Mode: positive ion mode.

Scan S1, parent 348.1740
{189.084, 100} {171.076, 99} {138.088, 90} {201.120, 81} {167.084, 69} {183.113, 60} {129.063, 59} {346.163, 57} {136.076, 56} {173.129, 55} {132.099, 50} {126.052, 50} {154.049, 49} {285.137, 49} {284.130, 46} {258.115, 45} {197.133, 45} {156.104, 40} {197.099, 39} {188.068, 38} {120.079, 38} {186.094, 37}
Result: By mass alone: 156.104 C8H14NO2+. Observed at 1.0 min.

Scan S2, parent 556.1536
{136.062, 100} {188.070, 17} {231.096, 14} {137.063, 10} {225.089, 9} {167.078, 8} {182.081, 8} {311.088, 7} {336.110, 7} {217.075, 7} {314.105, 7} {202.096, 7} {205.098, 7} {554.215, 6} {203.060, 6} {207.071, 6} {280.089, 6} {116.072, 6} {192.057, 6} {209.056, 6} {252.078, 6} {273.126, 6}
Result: By mass alone: 116.072 C5H10NO2+. Observed at 1.0 min.

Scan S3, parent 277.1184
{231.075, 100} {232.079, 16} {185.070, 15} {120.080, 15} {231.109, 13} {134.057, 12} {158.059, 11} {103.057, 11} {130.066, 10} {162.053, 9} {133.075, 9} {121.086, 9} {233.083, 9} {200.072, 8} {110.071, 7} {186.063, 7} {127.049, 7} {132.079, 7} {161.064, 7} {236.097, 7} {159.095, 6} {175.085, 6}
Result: Best ion formula, uncertain: C12H18N2NaO4+. Observed at 1.0 min.
Fragment ions: 120.080 C8H10N+ (C4H8NNaO4 lost) | 121.086 C5H13O3+ (C7H5N2NaO lost) | 127.049 C3H8N2NaO2+ (C9H10O2 lost) | 130.066 C9H8N+ (C3H10NNaO4 lost) | 132.079 C7H11NNa+ (C5H7NO4 lost) | 133.075 C6H10N2Na+ (C6H8O4 lost) | 158.059 C8H9NNaO+ (C4H9NO3 lost) | 162.053 C7H9NNaO2+ (C5H9NO2 lost) | 175.085 C8H12N2NaO+ (C4H6O3 lost) | 185.070 C9H10N2NaO+ (C3H8O3 lost) | 200.072 C12H10NO2+ (H8NNaO2 lost) | 231.075 C10H12N2NaO3+ (C2H6O lost)

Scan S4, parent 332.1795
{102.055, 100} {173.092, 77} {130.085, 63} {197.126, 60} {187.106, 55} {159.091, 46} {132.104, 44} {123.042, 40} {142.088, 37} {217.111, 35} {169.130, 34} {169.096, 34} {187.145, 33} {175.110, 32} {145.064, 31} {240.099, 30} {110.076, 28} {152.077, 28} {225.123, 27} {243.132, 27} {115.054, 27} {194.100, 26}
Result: By mass alone: 115.054 C9H7+, 102.055 C4H8NO2+. Observed at 1.1 min.

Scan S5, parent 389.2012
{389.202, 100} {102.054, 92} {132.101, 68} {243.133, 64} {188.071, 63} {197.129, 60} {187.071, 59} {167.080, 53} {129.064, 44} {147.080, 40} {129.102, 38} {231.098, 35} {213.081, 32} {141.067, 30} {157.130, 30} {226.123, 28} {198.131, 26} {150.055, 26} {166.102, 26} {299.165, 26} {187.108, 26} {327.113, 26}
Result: Unassigned. Observed at 1.2 min.

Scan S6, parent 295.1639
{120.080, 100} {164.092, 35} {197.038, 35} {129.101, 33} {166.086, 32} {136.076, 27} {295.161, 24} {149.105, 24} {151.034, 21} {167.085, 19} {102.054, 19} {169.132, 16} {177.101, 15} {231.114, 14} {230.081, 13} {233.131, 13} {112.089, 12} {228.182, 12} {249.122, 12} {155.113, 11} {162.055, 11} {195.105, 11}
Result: Precursor loses C2H6O to 249.122, C6H10O4 to 149.105. Observed at 1.2 min.

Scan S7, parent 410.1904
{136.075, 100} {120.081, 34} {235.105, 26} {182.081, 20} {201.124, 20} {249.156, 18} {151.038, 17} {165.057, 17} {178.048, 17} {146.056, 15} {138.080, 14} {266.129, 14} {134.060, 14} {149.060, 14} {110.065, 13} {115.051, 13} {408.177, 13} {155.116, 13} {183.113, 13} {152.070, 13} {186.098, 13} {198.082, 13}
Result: By mass alone: 120.081 C8H10N+. Commonly read as 120.081 (phenylalanine immonium), though other structures fit. Observed at 1.2 min.

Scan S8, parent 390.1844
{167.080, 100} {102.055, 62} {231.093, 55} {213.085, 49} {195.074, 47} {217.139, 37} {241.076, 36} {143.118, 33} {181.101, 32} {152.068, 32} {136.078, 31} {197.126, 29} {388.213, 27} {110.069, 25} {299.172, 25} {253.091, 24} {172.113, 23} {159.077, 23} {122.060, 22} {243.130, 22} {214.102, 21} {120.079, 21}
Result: By mass alone: 172.113 C12H14N+, 102.055 C4H8NO2+. Observed at 1.3 min.

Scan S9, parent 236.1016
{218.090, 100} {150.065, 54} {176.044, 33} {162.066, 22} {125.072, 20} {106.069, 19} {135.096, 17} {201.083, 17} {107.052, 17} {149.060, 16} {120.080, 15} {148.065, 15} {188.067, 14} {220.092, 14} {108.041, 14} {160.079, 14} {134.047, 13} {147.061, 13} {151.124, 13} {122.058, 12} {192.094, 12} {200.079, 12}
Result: Precursor loses H2O to 218.090, 2 H2O to 200.079. By mass alone: 125.072 C6H9N2O+. Candidate ion formulas, none certain: C9H15N3NaO3+ (61% of fragment height). Observed at 1.3 min.

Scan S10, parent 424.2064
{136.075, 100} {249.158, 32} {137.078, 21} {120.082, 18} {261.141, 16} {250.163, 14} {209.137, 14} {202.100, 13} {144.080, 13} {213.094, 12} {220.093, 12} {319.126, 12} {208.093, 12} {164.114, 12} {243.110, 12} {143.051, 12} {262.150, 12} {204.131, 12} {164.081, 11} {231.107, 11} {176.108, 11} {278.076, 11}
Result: By mass alone: 120.082 C8H10N+. Commonly read as 120.082 (phenylalanine immonium), though other structures fit. Observed at 1.5 min.

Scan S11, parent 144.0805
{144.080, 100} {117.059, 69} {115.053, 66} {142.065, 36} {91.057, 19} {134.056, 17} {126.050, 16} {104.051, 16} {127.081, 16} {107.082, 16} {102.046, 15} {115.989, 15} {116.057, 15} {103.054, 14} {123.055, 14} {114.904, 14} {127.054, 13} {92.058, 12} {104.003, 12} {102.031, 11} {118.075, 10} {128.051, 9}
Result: Precursor loses NH3 to 127.054. By mass alone: 142.065 C10H8N+, 128.051 C9H6N+, 103.054 C8H7+. Observed at 1.5 min.

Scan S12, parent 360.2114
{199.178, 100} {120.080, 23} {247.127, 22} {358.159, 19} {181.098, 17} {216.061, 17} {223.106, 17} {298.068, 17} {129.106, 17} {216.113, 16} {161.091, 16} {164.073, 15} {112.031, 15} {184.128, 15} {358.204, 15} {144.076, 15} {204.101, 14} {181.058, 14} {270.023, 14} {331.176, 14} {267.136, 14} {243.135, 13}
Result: Not annotated. Observed at 1.5 min.

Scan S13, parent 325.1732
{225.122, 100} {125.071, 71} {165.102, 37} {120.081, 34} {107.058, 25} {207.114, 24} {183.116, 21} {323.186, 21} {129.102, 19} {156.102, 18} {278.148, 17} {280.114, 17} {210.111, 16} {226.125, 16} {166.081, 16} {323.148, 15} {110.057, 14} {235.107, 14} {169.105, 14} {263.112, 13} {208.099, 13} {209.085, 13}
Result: Precursor loses C2H7N to 280.114. By mass alone: 120.081 C8H10N+. Commonly read as 120.081 (phenylalanine immonium), though other structures fit. Observed at 1.6 min.

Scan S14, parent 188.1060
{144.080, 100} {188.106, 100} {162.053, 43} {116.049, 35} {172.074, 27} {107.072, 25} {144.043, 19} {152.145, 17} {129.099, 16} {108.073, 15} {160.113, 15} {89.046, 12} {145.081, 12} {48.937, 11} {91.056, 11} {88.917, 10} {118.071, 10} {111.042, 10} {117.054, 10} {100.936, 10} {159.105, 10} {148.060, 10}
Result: Best ion formula, uncertain: C10H15NNaO+. Observed at 1.7 min.

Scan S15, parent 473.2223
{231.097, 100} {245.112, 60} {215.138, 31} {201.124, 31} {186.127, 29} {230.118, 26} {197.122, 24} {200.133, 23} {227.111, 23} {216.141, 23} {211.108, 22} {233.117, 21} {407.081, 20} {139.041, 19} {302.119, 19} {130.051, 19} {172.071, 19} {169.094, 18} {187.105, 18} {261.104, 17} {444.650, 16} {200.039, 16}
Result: By mass alone: 130.051 C5H8NO3+. Observed at 1.7 min.

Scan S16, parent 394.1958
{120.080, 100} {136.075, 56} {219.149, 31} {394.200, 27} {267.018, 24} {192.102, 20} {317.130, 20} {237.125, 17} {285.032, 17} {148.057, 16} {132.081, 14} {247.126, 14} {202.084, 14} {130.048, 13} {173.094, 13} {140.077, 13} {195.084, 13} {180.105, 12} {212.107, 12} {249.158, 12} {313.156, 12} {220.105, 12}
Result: By mass alone: 132.081 C9H10N+. Observed at 1.8 min.

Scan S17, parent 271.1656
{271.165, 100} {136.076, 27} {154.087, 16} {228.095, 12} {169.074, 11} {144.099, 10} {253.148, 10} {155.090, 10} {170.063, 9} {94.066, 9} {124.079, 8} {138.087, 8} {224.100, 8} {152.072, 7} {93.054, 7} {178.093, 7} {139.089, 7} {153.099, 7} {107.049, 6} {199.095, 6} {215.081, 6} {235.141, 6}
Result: By mass alone: 152.072 C8H10NO2+, 94.066 C6H8N+. Observed at 2.2 min.

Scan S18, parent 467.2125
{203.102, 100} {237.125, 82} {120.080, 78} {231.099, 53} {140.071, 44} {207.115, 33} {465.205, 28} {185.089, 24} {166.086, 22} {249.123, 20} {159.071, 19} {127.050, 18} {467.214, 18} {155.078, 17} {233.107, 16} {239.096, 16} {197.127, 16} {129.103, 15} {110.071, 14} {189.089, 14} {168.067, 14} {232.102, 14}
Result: By mass alone: 168.067 C8H10NO3+, 129.103 C6H13N2O+, 127.050 C5H7N2O2+. Observed at 2.2 min.

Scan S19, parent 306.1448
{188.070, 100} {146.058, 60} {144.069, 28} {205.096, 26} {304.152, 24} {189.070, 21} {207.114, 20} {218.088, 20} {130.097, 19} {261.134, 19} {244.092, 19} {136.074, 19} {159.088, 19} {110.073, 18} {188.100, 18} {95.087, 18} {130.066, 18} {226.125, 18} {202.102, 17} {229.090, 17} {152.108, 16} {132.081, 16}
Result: By mass alone: 152.108 C9H14NO+, 132.081 C9H10N+, 130.097 C5H12N3O+, 130.066 C9H8N+, 95.087 C7H11+. Commonly read as 130.066 (indole methylene), though other structures fit. Observed at 2.3 min.

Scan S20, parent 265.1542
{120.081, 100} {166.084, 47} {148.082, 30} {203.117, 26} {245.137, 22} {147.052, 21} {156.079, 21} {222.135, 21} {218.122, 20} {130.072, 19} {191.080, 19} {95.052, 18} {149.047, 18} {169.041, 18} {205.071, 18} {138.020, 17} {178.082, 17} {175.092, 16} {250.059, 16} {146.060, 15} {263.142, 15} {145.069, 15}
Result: By mass alone: 120.081 C8H10N+. Commonly read as 120.081 (phenylalanine immonium), though other structures fit. Observed at 2.3 min.

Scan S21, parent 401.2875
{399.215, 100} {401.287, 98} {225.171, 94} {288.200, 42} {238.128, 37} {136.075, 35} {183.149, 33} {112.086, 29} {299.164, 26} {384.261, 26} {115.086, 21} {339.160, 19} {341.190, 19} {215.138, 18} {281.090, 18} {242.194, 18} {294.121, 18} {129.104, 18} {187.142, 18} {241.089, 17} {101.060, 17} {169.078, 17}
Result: Precursor loses NH3 to 384.261. By mass alone: 129.104 C6H13N2O+, 115.086 C5H11N2O+, 101.060 C5H9O2+. Observed at 2.4 min.

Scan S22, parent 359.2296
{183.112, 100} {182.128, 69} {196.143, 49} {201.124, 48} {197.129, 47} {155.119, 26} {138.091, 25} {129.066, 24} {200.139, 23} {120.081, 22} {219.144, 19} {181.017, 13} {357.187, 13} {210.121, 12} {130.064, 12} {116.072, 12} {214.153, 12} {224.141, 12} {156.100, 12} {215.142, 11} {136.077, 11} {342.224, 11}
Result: By mass alone: 155.119 C8H15N2O+, 136.077 C8H10NO+, 129.066 C5H9N2O2+, 120.081 C8H10N+, 116.072 C5H10NO2+. Commonly read as 120.081 (phenylalanine immonium), though other structures fit. Observed at 2.4 min.

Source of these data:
Organism: Homo sapiens
MS platform: maXis
Study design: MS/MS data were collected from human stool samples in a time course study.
This injection: method: maXis instrument, MS/MS; material: stool
Dataset: Human Stool Study from Human Stool
Keywords: Human, Time Course, Stool
